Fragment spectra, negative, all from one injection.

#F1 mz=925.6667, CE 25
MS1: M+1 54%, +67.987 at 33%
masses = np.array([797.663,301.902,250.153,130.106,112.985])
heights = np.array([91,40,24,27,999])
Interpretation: Probably SM 42:2;O2, C47H93N2O6P, as [M+CF3COO]-. Another ion of the same compound would help confirm this. Estimated probability 0.82. Retention time: 13.3 min.

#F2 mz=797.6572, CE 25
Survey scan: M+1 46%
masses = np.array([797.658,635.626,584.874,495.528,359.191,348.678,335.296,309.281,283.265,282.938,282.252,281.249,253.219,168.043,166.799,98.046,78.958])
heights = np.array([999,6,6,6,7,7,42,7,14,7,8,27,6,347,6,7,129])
annotation = ["C46H90N2O6P- (precursor)","","","","","","C22H39O2-","","","","","C18H33O2-","","C4H11NO4P-","","",""]
Interpretation: Probably SM 41:2;O2, C46H91N2O6P, as [M-H]-. Estimated probability 0.86. Retention time: 13.3 min.

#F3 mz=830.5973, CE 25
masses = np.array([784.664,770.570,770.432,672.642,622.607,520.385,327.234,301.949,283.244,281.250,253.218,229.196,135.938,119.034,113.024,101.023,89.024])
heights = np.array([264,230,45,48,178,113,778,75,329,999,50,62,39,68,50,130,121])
annotation = ["","","","","","","C22H31O2-","","C21H31-","C18H33O2-","C16H29O2-","C17H25-","","","","",""]
Interpretation: Likely formula C44H84NO8P ([M+HCOO]-, ion C45H85NO10P-). This scan alone may not settle the call. Estimated probability 0.83. The spectrum may be mixed. Retention time: 13.3 min.

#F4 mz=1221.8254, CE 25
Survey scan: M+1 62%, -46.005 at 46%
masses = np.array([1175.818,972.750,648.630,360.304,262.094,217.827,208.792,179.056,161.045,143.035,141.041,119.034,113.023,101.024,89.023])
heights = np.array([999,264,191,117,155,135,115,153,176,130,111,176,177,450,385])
annotation = ["C62H115N2O18- loss of CH2O2","","","C24H40O2-•","C10H16NO7-","","","C6H11O6-","C6H9O5-","C6H7O4-","C3H9O6-","C4H7O4-","","",""]
Interpretation: Tentative composition C63H117N2O20-. Another ion of the same compound would help confirm this. Estimated probability 0.80. Retention time: 13.3 min.

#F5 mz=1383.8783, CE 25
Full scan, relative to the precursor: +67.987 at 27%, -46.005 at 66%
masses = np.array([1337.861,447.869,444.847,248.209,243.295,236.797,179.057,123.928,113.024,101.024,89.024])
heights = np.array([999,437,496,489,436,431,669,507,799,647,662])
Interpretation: Tentative composition C69H127N2O25-. Retention time: 13.3 min.

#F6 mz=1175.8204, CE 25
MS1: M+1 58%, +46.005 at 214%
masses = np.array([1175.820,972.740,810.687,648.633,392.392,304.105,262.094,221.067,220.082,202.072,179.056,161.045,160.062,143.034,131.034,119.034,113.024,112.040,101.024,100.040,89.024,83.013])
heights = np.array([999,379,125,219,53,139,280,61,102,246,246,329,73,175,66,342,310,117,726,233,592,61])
annotation = ["C62H115N2O18- (precursor)","C54H102NO13-","C48H92NO8-","","","C12H18NO8-","C10H16NO7-","C8H13O7-","C8H14NO6-","C8H12NO5-","C6H11O6-","C6H9O5-","C6H10NO4-","","","C4H7O4-","","C5H6NO2-","","C4H6NO2-","",""]
Interpretation: Ion formula C62H115N2O18-; adduct and structure open. Class: Sphingolipids. Estimated probability 0.94. Retention time: 13.3 min.

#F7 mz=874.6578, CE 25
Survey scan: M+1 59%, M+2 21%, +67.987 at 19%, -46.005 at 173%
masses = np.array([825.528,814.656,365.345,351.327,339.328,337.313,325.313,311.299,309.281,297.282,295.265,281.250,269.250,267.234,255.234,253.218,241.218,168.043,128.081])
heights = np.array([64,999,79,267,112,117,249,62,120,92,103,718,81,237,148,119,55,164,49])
annotation = ["","","","","C22H43O2-","C22H41O2-","C21H41O2-","","C20H37O2-","","C19H35O2-","C18H33O2-","C17H33O2-","C17H31O2-","C16H31O2-","C16H29O2-","C15H29O2-","C4H11NO4P-",""]
Interpretation: Ion formula C48H93NO10P-; adduct and structure open. Class: Glycerophospholipids. Estimated probability 0.98. Retention time: 13.3 min.

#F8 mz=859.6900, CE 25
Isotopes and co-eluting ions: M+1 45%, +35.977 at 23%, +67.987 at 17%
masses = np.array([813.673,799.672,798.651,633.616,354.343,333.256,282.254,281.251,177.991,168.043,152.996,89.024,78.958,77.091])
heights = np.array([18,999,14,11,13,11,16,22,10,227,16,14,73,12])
annotation = ["","C46H92N2O6P- loss of C2H4O2","","","","","","","","C4H11NO4P-","","","",""]
Interpretation: Likely formula C47H95N2O6P ([M+HCOO]-, ion C48H96N2O8P-). Estimated probability 0.89. Retention time: 13.4 min.

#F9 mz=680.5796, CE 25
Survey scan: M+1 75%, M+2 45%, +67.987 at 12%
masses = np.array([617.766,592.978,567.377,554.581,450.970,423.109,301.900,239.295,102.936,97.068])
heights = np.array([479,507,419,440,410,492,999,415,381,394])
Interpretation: Likely inorganic or metal-containing ion. Estimated probability 0.65. Retention time: 13.4 min.

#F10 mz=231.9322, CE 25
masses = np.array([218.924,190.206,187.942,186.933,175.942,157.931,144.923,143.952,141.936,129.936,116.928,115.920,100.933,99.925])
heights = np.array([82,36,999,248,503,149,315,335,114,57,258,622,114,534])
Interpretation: Likely inorganic or metal-containing ion. Estimated probability 0.80. Retention time: 13.4 min.

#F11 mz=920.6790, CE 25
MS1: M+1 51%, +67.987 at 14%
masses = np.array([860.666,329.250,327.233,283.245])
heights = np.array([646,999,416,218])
annotation = ["","C22H33O2-","C22H31O2-","C21H31-"]
Interpretation: Tentatively the lipid PC O-44:6 (C52H94NO7P, [M+HCOO]-). Estimated probability 0.53. Retention time: 13.4 min.

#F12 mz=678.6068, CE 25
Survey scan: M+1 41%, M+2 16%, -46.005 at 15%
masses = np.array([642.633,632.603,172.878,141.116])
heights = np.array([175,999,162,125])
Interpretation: Ion formula C42H80NO5-; adduct and structure open. Retention time: 13.4 min.

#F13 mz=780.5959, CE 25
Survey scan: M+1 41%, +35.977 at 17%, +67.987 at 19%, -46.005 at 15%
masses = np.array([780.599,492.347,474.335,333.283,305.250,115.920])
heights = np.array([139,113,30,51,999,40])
annotation = ["C45H83NO7P- (precursor)","C25H51NO6P-","","","C20H33O2-",""]
Interpretation: Tentative composition C45H83NO7P-. Estimated probability 0.72. Retention time: 13.4 min.

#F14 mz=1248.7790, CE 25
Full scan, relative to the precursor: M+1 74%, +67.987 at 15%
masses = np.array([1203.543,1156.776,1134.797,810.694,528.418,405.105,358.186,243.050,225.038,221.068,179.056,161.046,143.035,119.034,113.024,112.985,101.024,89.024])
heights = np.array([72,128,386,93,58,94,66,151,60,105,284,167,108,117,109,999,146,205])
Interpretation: No confident match or formula. Retention time: 13.4 min.

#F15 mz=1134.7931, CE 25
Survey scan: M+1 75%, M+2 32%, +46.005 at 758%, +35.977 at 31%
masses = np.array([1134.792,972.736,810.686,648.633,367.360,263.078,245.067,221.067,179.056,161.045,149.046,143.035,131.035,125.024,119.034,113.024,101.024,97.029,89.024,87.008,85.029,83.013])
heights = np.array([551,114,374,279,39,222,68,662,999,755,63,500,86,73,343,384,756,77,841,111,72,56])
annotation = ["C60H112NO18- (precursor)","","C48H92NO8-","C42H82NO3-","","C10H15O8-","C10H13O7-","C8H13O7-","C6H11O6-","C6H9O5-","C5H9O5-","C6H7O4-","C5H7O4-","C6H5O3-","C4H7O4-","","","","","","",""]
Interpretation: [M-H]- of C60H113NO18; a weak lead is CCCCCCCCCCCCCC=CC(O)C(COC1OC(COC2OC(CO)C(OC3OC(CO)C(O)C(O)C3O)C(O)C2O)C(O)C(O)C1O)NC(=O)CCCCCCCCCCCCCCCCCCCCCCC or something close to it. Estimated probability 0.53. Retention time: 13.4 min.
Ranked candidates for C60H113NO18 [M-H]-: 0.05 CCCCCCCCCCCCCC=CC(O)C(COC1OC(CO)C(OC2OC(CO)C(OC3OC(CO)C(O)C(O)C3O)C(O)C2O)C(O)C1O)NC(=O)CCCCCCCCCCCCCCCCCCCCCCC; 0.04 CCCCCCCCCCCCCC=CC(O)C(COC1OC(CO)C(O)C(OC2OC(CO)C(O)C(O)C2O)C1OC1OC(CO)C(O)C(O)C1O)NC(=O)CCCCCCCCCCCCCCCCCCCCCCC; 0.03 CCCCCCCCCCCCCC=CC(O)C(COC1OC(COC2OC(CO)C(OC3OC(CO)C(O)C(O)C3O)C(O)C2O)C(O)C(O)C1O)NC(=O)CCCCCCCCCCCCCCCCCCCCCCC; 0.88 other

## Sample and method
Source: Homo sapiens
Acquired on: ABI Sciex 6600 TripleTOF
Material: Cultured cells
Genotype: wild type
Strain: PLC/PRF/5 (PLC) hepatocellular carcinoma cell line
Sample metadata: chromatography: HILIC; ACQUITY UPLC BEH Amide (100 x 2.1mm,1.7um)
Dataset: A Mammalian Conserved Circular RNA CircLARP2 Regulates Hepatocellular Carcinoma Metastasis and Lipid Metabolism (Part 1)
